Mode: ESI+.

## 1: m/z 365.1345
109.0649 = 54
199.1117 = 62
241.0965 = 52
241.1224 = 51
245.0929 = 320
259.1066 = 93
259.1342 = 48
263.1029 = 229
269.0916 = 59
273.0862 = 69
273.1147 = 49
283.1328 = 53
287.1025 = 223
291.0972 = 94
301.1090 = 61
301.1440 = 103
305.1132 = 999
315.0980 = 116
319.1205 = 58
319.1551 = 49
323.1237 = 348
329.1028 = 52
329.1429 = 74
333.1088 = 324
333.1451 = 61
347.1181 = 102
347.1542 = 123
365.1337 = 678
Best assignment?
Precursor loses CH4O to 333.1088, C2H2O to 323.1237, C2H4O2 to 305.1132. Ion C17H21N2O7+, likely [M+H]+ of C17H20N2O7; structure open. RT 264 s.

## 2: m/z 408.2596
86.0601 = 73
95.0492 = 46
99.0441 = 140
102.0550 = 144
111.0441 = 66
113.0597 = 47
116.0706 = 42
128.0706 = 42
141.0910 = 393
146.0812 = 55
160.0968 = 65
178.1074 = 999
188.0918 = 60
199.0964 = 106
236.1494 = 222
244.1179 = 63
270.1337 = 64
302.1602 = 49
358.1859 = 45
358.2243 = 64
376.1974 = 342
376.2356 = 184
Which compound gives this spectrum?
Low-mass fragments fit 160.0968 C7H14NO3+, 146.0812 C6H12NO3+, 141.0910 C8H13O2+, 111.0441 C6H7O2+, 102.0550 C4H8NO2+, 99.0441 C5H7O2+, 86.0601 C4H8NO+. No confident formula. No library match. RT 258 s.

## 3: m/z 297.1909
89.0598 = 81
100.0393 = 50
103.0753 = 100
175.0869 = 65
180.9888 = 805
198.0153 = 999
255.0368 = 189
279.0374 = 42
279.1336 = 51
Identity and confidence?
Ion formula probably C13H29O7+. Some main peaks are unassigned, so the spectrum may be mixed. RT 221 s.

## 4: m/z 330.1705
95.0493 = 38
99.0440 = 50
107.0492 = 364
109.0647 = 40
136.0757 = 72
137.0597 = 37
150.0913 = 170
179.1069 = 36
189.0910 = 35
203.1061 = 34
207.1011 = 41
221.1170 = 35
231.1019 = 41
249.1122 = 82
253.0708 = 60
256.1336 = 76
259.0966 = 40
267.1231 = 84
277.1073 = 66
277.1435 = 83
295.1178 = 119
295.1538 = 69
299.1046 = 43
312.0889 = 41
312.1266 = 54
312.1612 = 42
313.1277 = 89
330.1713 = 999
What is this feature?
Ion formula probably C19H24NO4+. RT 287 s.

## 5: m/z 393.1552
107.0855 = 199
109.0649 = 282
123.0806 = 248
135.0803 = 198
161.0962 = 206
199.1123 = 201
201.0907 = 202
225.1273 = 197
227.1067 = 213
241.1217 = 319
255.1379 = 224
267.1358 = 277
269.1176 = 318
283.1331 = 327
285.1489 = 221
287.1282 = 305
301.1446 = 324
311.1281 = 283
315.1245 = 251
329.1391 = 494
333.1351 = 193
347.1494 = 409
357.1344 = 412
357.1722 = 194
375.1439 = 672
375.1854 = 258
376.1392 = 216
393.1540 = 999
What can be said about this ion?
Precursor loses H2O to 375.1439, 2 H2O to 357.1344, CH2O2 to 347.1494, CH2O2 + H2O to 329.1391. Ion C20H25O8+, likely [M+H]+ of C20H24O8; structure open. RT 297 s.

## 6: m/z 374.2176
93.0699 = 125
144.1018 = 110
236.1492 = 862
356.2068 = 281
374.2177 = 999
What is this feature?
Precursor loses H2O to 356.2068. Tentatively the lipid LDGTS 8:2;O (C18H31NO7, [M+H]+). RT 220 s.

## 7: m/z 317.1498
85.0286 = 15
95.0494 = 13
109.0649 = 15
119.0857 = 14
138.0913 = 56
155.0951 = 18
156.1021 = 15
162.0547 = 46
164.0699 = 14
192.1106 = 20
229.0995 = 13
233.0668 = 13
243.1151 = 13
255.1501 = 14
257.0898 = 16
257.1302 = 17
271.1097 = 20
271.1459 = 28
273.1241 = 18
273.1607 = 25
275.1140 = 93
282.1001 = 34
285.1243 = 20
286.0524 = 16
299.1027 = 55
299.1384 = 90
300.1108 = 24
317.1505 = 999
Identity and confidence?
Precursor loses H2O to 299.1384, CH4O to 285.1243, CO2 to 273.1607. Ion formula C17H21N2O4+; adduct and structure open. RT 235 s.

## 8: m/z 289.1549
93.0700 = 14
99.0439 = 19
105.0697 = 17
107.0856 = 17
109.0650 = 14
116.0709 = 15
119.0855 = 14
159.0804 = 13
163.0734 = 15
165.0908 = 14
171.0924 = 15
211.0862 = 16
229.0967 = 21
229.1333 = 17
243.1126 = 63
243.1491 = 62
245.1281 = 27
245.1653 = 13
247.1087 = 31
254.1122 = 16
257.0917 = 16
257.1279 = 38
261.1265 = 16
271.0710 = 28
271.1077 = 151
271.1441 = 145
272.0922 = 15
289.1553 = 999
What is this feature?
Precursor loses H2O to 271.1441, CH4O to 257.1279, CH2O2 to 243.1491, C2H6O to 243.1126. Ion formula probably C16H21N2O3+. RT 248 s.

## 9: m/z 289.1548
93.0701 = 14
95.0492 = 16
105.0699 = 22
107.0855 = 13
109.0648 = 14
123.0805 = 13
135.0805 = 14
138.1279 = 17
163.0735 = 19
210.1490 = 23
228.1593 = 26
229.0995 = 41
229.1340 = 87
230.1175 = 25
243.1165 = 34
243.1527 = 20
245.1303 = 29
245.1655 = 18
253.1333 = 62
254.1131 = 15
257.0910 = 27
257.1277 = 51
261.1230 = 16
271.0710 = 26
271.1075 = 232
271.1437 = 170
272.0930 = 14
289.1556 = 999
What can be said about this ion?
Precursor loses H2O to 271.1437, CH4O to 257.1277, 2 H2O to 253.1333, C2H4O2 to 229.1340. Ion formula probably C16H21N2O3+. RT 240 s.

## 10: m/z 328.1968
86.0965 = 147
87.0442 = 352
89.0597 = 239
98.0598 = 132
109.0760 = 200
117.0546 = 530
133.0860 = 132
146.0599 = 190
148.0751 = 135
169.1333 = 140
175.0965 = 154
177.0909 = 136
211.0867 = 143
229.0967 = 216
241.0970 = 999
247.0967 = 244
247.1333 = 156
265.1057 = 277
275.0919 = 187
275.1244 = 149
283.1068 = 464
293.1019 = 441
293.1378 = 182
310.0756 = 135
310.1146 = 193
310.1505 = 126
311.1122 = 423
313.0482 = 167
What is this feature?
Ion formula C13H30NO8+; adduct and structure open. This scan alone may not settle the call. RT 229 s.

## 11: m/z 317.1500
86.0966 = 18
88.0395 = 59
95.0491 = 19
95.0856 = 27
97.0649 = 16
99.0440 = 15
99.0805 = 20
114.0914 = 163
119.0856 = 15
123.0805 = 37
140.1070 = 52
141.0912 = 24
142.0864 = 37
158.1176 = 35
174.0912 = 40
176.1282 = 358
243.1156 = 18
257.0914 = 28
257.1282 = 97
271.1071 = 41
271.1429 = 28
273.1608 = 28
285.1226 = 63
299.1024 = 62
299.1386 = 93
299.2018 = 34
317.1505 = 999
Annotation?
Precursor loses H2O to 299.1386, CH4O to 285.1226, C2H6O to 271.1071, C2H4O2 to 257.1282. Ion formula C17H21N2O4+; adduct and structure open. RT 260 s.

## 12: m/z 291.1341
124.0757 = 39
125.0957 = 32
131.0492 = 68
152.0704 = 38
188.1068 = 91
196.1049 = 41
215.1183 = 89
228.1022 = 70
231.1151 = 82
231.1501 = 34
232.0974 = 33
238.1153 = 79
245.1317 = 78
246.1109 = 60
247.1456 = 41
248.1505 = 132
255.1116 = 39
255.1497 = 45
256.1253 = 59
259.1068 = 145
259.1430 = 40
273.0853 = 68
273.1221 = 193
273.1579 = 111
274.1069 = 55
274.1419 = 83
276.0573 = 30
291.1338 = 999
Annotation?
Precursor loses NH3 to 274.1069, H2O to 273.1221, CH4O to 259.1068, 2 H2O to 255.1116. Ion C15H19N2O4+, likely [M+H]+ of C15H18N2O4; structure open. RT 246 s.

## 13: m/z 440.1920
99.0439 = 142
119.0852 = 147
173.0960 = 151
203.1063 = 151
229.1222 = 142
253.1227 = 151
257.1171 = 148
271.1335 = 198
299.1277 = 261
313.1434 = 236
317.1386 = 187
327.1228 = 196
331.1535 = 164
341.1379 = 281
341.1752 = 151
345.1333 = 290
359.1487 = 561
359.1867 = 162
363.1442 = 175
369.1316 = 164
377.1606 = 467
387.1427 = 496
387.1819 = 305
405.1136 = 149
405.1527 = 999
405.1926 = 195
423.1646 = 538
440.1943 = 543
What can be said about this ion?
Precursor loses NH3 to 423.1646. Low-mass fragments fit 119.0852 C9H11+, 99.0439 C5H7O2+. No confident formula. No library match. RT 322 s.

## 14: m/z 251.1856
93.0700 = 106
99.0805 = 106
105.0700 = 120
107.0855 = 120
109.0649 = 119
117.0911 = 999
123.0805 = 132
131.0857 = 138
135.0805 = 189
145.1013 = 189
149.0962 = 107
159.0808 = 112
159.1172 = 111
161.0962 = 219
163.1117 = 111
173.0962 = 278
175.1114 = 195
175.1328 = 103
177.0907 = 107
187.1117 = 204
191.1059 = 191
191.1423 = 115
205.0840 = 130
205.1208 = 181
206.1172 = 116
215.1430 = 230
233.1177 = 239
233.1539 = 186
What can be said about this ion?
Low-mass fragments fit 117.0911 C6H13O2+. Tentative formulas, best first: C12H27O5+ (36% of fragment height). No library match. RT 282 s.

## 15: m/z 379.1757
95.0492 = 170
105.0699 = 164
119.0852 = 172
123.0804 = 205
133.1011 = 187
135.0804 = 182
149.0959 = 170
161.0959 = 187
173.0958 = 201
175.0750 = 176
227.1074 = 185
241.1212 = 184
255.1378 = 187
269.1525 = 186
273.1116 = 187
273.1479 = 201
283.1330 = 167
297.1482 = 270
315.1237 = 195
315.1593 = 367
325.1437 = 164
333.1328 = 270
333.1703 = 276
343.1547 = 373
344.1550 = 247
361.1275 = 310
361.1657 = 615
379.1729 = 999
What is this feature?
Precursor loses H2O to 361.1657, 2 H2O to 343.1547, CH2O2 to 333.1703, CH2O2 + H2O to 315.1593. Ion C20H27O7+, likely [M+H]+ of C20H26O7; structure open. RT 328 s.

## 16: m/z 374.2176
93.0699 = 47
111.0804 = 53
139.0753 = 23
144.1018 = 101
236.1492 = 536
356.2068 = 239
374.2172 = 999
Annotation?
Precursor loses H2O to 356.2068. Tentatively the lipid LDGTS 8:2;O (C18H31NO7, [M+H]+). RT 226 s.

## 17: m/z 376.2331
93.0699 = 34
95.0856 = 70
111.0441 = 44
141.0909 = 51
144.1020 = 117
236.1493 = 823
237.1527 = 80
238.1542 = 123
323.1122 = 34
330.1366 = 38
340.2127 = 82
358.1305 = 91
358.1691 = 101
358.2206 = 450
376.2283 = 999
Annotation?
Low-mass fragments fit 144.1020 C7H14NO2+, 141.0909 C8H13O2+, 111.0441 C6H7O2+, 95.0856 C7H11+. No confident formula. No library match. RT 226 s.

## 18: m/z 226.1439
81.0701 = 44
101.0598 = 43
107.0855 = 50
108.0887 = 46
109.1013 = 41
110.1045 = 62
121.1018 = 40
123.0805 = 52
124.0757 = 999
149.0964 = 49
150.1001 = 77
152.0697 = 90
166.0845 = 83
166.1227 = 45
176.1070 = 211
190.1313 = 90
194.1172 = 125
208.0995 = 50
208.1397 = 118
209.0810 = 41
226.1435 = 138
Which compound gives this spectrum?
Precursor loses CH4O to 194.1172. Ion C12H20NO3+, likely [M+H]+ of C12H19NO3; structure open. RT 323 s.

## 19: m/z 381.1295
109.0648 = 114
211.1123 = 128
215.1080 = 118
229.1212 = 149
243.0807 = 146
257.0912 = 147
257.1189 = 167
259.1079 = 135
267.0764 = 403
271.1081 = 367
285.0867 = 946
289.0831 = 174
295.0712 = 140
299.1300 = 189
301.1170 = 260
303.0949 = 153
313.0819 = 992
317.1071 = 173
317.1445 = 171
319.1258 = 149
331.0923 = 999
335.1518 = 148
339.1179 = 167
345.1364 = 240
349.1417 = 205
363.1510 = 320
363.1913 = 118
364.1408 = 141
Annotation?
Precursor loses C2H2O to 339.1179. Ion C17H21N2O8+, likely [M+H]+ of C17H20N2O8; structure open. RT 250 s.

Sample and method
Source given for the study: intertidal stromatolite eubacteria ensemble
Acquired on: Q Exactive
Setting: stromatolite barrage pool
Material: pool water (dissolved organic matter)
Site: S2
Method: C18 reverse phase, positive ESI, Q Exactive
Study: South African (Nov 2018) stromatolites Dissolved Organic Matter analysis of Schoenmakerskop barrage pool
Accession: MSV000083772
